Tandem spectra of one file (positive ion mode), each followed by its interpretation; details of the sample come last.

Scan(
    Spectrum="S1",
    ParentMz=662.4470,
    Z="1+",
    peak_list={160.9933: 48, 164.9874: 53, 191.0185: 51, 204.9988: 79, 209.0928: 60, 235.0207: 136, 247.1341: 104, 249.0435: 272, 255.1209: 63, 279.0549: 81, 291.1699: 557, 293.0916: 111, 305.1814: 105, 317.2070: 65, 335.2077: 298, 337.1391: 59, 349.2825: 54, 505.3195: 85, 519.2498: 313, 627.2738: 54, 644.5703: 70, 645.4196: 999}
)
Composition C34H64NO11+; not identified further. This scan alone may not settle the call. Observed at 16.8 min.

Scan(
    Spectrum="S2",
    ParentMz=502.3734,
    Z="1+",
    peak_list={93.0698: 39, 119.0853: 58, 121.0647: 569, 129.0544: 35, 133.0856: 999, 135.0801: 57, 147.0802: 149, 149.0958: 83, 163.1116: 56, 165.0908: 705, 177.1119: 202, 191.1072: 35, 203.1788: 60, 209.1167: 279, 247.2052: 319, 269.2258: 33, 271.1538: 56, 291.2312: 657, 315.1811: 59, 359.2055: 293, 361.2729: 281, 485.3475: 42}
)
[M+NH4]+ of C27H48O7; a weak lead is CCCCCCCCCc1ccc(OCCOCCOCCOCCOCCOCCO)cc1 or something close to it. Likely class: Benzene and substituted derivatives. Confidence 0.51. Observed at 16.2 min.
Possible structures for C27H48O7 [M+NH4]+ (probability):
- CCCCCCCCCc1ccc(OCCOCCOCCOCCOCCOCCO)cc1 (0.37)
- CCCCCCC(C)(C)c1ccc(OCCOCCOCCOCCOCCOCCO)cc1 (0.29)
- CCC(C)CCC(CC)c1ccc(OCCOCCOCCOCCOCCOCCO)cc1 (0.04)
- something else (0.30)
Assigned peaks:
- m/z 119.0853 C9H11+
- m/z 121.0647 C8H9O+
- m/z 135.0801 C9H11O+
- m/z 147.0802 C10H11O+
- m/z 149.0958 C10H13O+
- m/z 163.1116 C11H15O+
- m/z 165.0908 C10H13O2+
- m/z 203.1788 C15H23+
- m/z 209.1167 C12H17O3+
- m/z 247.2052 C17H27O+
- m/z 271.1538 C14H23O5+
- m/z 315.1811 C16H27O6+
- m/z 359.2055 C18H31O7+
- m/z 485.3475 C27H49O7+ (NH3 lost)

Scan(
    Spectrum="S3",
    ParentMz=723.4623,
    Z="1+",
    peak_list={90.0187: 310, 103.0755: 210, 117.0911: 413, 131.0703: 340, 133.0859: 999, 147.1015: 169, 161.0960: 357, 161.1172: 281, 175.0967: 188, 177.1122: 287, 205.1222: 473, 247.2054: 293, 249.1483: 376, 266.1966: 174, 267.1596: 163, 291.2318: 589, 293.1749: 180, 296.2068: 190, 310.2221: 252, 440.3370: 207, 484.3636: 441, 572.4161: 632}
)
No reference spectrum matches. Tentative formulas, best first: C35H67N2O13+ 0.12. Fragments with one fitting formula: 161.1172 C8H17O3+, 147.1015 C7H15O3+, 133.0859 C6H13O3+, 131.0703 C6H11O3+, 117.0911 C6H13O2+, 103.0755 C5H11O2+. Observed at 16.4 min.

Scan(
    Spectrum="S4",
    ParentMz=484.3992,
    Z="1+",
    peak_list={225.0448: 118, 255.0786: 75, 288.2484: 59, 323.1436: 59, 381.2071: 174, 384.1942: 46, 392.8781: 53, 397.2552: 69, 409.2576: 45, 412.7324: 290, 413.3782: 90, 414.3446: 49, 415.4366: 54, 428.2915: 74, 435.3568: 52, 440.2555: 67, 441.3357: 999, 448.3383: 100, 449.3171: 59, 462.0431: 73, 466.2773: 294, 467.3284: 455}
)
Ion formula probably C28H54NO5+. This scan alone may not settle the call. Much of the strong signal is not assigned to this ion. Observed at 16.5 min.

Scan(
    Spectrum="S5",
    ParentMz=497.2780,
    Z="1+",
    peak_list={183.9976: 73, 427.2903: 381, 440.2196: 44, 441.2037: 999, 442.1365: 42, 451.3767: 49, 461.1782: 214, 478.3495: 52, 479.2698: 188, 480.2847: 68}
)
Composition C28H43NaO4P+; not identified further. This ion alone may not settle the call. Much of the strong signal is not assigned to this ion. Observed at 16.6 min.

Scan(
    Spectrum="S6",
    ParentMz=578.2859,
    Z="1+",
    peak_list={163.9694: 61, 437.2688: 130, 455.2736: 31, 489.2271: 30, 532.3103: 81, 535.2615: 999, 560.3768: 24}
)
Composition C28H46NNaO8P+; not identified further. This scan alone may not settle the call. Much of the strong signal is not assigned to this ion. Observed at 16.7 min.

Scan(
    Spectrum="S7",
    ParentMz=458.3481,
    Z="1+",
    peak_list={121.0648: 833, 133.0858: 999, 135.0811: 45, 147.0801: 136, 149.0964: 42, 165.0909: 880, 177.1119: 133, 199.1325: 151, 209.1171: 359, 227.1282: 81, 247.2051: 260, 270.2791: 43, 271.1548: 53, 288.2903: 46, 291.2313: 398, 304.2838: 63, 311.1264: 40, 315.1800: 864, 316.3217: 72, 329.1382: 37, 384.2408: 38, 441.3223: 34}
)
[M+NH4]+ of C25H44O6; a weak lead is CCCCCCC(C)(C)c1ccc(OCCOCCOCCOCCOCCO)cc1 or something close to it. Confidence 0.52. Observed at 16.7 min.
Possible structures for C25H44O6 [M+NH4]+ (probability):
- CCCCCCC(C)(C)c1ccc(OCCOCCOCCOCCOCCO)cc1 (0.32)
- CCCCCCCCCc1ccc(OCCOCCOCCOCCOCCO)cc1 (0.11)
- CCCCCC(C)(CC)c1ccc(OCCOCCOCCOCCOCCO)cc1 (0.04)
- CCC(C)CCC(CC)c1ccc(OCCOCCOCCOCCOCCO)cc1 (0.04)
- something else (0.49)
Assigned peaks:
- m/z 121.0648 C8H9O+
- m/z 135.0811 C9H11O+
- m/z 147.0801 C10H11O+
- m/z 149.0964 C10H13O+
- m/z 165.0909 C10H13O2+
- m/z 199.1325 C11H19O3+
- m/z 209.1171 C12H17O3+
- m/z 227.1282 C12H19O4+
- m/z 247.2051 C17H27O+
- m/z 270.2791 C17H36NO+
- m/z 271.1548 C14H23O5+
- m/z 288.2903 C17H38NO2+
- m/z 304.2838 C17H38NO3+
- m/z 315.1800 C16H27O6+
- m/z 316.3217 C19H42NO2+

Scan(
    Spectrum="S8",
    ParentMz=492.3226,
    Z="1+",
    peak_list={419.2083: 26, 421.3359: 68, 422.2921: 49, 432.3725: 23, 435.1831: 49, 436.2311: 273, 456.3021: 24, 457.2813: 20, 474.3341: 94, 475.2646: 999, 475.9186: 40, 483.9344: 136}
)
Ion formula probably C28H47NO4P+. This ion alone may not settle the call. Much of the strong signal is not assigned to this ion. Observed at 16.6 min.

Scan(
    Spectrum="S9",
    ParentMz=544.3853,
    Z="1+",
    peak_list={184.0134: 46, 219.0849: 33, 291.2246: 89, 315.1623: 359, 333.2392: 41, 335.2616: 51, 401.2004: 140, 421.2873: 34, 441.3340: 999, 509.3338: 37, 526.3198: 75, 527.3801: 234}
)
Ion formula probably C29H54NO8+. This scan alone may not settle the call. Observed at 16.7 min.

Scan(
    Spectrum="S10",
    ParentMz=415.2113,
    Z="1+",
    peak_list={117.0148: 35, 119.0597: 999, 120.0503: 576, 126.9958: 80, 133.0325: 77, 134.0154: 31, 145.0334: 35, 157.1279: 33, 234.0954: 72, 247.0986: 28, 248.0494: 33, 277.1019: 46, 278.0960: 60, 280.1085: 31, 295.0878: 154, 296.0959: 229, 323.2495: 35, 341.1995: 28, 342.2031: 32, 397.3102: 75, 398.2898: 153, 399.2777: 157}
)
Composition C24H31O6+; not identified further. This scan alone may not settle the call. Much of the strong signal is not assigned to this ion. Observed at 16.8 min.

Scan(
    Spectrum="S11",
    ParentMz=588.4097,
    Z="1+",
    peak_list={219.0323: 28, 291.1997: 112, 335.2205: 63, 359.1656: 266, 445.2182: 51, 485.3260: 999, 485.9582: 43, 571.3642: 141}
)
C31H58NO9+; most likely C31H54O9 as [M+NH4]+. No structure assigned. This scan alone may not settle the call. Confidence 0.72. Observed at 16.3 min.
Possible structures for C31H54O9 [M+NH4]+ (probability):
- CCCCCCCCCc1ccc(OCCOCCOCCOCCOCCOCCOCCC(=O)OC)cc1 (0.34)
- CCCCCCCCCc1ccc(OCCOCCOCCOCCOCCOCCOCCCC(=O)O)cc1 (0.11)
- something else (0.55)
Assigned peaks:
- m/z 485.3260 C30H45O5+

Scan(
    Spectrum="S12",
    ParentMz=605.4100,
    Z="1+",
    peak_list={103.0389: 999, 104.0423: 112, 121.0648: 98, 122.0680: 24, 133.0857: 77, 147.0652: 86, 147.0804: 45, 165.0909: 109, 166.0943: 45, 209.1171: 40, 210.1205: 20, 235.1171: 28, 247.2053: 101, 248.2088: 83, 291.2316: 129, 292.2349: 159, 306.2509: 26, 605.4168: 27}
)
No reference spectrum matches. No confident formula. Fragments with one fitting formula: 121.0648 C8H9O+, 103.0389 C4H7O3+. Observed at 16.3 min.

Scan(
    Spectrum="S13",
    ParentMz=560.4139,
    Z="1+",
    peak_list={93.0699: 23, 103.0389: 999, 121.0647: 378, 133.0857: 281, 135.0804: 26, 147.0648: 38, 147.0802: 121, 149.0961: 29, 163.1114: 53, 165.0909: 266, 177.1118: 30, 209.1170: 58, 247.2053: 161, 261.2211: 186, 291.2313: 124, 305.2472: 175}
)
Ion formula probably C30H58NO8+. Confidence 0.59. Observed at 16.4 min.
Possible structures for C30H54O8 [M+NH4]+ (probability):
- CCCCCCCCCCc1ccc(OCCOCCOCCOCCOCCOCCOCCO)cc1 (in silico) (0.07)
- CCCCCCCC(C)(C)c1ccc(OCCOCCOCCOCCOCCOCCOCCO)cc1 (in silico) (0.03)
- something else (0.90)
Assigned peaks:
- m/z 103.0389 C4H7O3+
- m/z 121.0647 C8H9O+
- m/z 147.0802 C10H11O+
- m/z 163.1114 C11H15O+
- m/z 165.0909 C10H13O2+
- m/z 209.1170 C12H17O3+
- m/z 247.2053 C17H27O+
- m/z 261.2211 C18H29O+
- m/z 291.2313 C19H31O2+
- m/z 305.2472 C20H33O2+

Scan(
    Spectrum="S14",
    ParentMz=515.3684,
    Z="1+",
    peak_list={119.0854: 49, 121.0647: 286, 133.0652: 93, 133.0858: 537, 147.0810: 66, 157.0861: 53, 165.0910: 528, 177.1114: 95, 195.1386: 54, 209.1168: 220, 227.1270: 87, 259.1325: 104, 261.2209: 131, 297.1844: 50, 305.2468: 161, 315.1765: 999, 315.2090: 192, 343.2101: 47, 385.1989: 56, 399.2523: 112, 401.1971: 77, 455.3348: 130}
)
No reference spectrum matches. No confident formula. Fragments with one fitting formula: 157.0861 C8H13O3+, 121.0647 C8H9O+. Observed at 16.5 min.

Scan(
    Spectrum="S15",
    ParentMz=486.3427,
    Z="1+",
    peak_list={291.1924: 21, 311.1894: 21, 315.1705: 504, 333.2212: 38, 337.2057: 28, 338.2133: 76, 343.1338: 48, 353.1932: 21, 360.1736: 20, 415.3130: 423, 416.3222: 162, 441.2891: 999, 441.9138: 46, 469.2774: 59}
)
Ion formula probably C26H48NO7+. This scan alone may not settle the call. Observed at 16.8 min.

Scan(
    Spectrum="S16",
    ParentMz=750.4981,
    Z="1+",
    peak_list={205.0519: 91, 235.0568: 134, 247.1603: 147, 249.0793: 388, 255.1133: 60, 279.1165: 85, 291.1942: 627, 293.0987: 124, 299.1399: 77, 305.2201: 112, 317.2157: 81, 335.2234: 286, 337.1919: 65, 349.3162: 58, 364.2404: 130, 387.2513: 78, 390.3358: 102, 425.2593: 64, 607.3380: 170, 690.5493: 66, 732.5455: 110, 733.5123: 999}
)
Composition C38H72NO13+; not identified further. This scan alone may not settle the call. Observed at 16.3 min.

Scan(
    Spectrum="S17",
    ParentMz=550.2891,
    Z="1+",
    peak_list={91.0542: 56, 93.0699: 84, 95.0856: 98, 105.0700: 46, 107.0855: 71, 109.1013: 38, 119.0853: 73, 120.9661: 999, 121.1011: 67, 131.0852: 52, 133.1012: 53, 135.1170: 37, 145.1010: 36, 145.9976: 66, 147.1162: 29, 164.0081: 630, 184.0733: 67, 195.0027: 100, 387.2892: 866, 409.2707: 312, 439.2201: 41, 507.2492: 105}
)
Composition C27H46NNaO7P+; not identified further. Likely class: Glycerophospholipids. Confidence 0.96. Observed at 16.3 min.
Assigned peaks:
- m/z 91.0542 C7H7+
- m/z 93.0699 C7H9+
- m/z 95.0856 C7H11+
- m/z 105.0700 C8H9+
- m/z 107.0855 C8H11+
- m/z 119.0853 C9H11+
- m/z 121.1011 C9H13+
- m/z 131.0852 C10H11+
- m/z 133.1012 C10H13+
- m/z 145.9976 C2H6NNaO3P+
- m/z 164.0081 C2H8NNaO4P+
- m/z 195.0027 C3H9NaO6P+
- m/z 387.2892 C25H39O3+
- m/z 409.2707 C25H38NaO3+
- m/z 439.2201 C21H37NaO6P+
- m/z 507.2492 C25H41NaO7P+ (C2H5N lost)

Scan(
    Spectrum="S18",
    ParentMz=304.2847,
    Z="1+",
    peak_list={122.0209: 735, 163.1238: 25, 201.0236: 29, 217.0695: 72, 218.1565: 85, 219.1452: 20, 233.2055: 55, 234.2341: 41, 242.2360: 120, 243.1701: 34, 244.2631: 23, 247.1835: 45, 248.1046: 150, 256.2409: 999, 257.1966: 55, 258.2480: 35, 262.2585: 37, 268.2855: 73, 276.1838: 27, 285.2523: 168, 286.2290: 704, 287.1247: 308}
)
Composition C17H38NO3+; not identified further. This scan alone may not settle the call. Much of the strong signal is not assigned to this ion. Observed at 16.8 min.

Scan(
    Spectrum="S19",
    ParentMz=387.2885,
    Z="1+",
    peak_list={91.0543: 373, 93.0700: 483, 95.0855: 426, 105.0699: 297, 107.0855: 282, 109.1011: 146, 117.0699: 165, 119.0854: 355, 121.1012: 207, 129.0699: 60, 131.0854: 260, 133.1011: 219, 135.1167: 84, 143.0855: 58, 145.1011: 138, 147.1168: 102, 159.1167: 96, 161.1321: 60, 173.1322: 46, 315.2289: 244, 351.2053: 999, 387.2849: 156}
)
Composition C25H39O3+; not identified further. Confidence 0.99. Observed at 16.3 min.
Assigned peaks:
- m/z 91.0543 C7H7+
- m/z 93.0700 C7H9+
- m/z 95.0855 C7H11+
- m/z 105.0699 C8H9+
- m/z 107.0855 C8H11+
- m/z 109.1011 C8H13+
- m/z 117.0699 C9H9+
- m/z 119.0854 C9H11+
- m/z 121.1012 C9H13+
- m/z 129.0699 C10H9+
- m/z 131.0854 C10H11+
- m/z 133.1011 C10H13+
- m/z 135.1167 C10H15+
- m/z 143.0855 C11H11+
- m/z 145.1011 C11H13+
- m/z 147.1168 C11H15+
- m/z 159.1167 C12H15+
- m/z 161.1321 C12H17+
- m/z 173.1322 C13H17+
- m/z 387.2849 C25H39O3+ (precursor)

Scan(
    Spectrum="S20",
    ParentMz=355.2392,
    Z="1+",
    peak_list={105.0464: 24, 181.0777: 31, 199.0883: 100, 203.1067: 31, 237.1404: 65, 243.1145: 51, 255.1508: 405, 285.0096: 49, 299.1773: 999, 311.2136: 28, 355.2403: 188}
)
Probably not a sample metabolite as such: calcium adduct ion, CaC18H37NO3+. Confidence 0.71. Observed at 16.7 min.

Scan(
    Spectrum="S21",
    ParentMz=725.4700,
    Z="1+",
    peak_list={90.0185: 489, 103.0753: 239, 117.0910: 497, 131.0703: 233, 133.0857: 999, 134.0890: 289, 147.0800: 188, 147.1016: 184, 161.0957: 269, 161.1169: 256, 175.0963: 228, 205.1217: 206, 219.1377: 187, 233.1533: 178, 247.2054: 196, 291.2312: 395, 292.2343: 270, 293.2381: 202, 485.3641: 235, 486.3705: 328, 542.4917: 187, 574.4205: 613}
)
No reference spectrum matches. No confident formula. Fragments with one fitting formula: 147.1016 C7H15O3+, 131.0703 C6H11O3+, 117.0910 C6H13O2+. Observed at 16.6 min.

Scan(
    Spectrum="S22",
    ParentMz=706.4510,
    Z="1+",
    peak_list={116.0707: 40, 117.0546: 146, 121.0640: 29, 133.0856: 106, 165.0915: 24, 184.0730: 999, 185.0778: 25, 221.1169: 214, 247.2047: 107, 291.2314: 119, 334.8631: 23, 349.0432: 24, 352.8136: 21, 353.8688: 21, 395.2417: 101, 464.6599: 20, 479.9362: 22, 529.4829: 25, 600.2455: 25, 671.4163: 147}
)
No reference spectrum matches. Tentative formulas, best first: C39H64NO10+ 0.47. Losses from the precursor: H2O + NH3 to 671.4163. Fragments with one fitting formula: 117.0546 C5H9O3+. Observed at 16.1 min.

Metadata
Sample origin: Homo sapiens
MS platform: LTQ Orbitrap Velos
Preparation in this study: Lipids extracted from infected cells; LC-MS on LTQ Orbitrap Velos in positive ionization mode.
Material: cells
Dose: MOI 5
Time: 48 h post-infection
Method: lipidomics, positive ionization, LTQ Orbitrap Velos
Strain: 2B4
Treatment: icSARS-CoV infection
Project: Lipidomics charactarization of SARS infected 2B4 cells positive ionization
Keywords: proteomics
MassIVE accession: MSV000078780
